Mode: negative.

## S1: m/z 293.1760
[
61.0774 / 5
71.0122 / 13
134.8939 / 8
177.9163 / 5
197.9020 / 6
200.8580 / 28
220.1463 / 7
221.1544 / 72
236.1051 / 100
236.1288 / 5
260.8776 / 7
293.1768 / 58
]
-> Ion formula C17H25O4-; adduct and structure open. A better scan would help confirm this. Estimated probability 0.97. The spectrum may be mixed. Eluted at 525 s. CE 21.5.
Peak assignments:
221.1544 C14H21O2- (C3H4O2 lost)
236.1051 C13H16O4-•
293.1768 precursor

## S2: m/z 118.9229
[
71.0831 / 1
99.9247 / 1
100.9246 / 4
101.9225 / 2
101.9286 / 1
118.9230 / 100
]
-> Likely inorganic or metal-containing ion. Estimated probability 0.80. Eluted at 526 s. CE 21.5.

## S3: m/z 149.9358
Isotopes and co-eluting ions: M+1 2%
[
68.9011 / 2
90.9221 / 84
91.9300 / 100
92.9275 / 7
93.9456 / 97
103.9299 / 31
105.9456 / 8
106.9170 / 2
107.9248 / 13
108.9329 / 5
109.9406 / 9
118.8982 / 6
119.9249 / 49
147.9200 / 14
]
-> Likely inorganic or metal-containing ion. Estimated probability 0.80. Eluted at 526 s. CE 21.5.

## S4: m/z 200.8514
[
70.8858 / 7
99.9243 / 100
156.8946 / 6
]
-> Likely inorganic or metal-containing ion. A better scan would help confirm this. Estimated probability 0.78. The spectrum may be mixed. Eluted at 526 s. CE 21.5.

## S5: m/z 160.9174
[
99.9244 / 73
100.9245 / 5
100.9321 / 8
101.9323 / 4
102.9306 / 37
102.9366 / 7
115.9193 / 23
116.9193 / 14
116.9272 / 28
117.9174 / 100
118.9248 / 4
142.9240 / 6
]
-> Likely inorganic or metal-containing ion. Estimated probability 0.80. The spectrum may be mixed. Eluted at 526 s. CE 21.5.

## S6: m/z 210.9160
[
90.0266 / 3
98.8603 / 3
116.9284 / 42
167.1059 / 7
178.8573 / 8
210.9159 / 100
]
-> Likely inorganic or metal-containing ion. Estimated probability 0.65. Eluted at 527 s. CE 21.5.

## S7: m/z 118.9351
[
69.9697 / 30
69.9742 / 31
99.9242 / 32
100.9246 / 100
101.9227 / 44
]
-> Likely inorganic or metal-containing ion. Estimated probability 0.80. The spectrum may be mixed. Eluted at 527 s. CE 21.5.

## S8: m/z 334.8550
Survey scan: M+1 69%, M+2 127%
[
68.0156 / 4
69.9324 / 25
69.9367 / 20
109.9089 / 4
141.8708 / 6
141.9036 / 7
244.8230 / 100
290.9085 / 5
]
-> Likely inorganic or metal-containing ion. A better scan would help confirm this. Estimated probability 0.78. Eluted at 527 s. CE 21.5.

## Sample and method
Organism: Solanum lycopersicum
MS platform: Thermo Q Exactive Plus Orbitrap
Treatment: control (no waterlogging)
Strain: Moneymaker
Extract: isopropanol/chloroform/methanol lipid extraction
Material: roots
Method: C30 reversed phase, negative mode
This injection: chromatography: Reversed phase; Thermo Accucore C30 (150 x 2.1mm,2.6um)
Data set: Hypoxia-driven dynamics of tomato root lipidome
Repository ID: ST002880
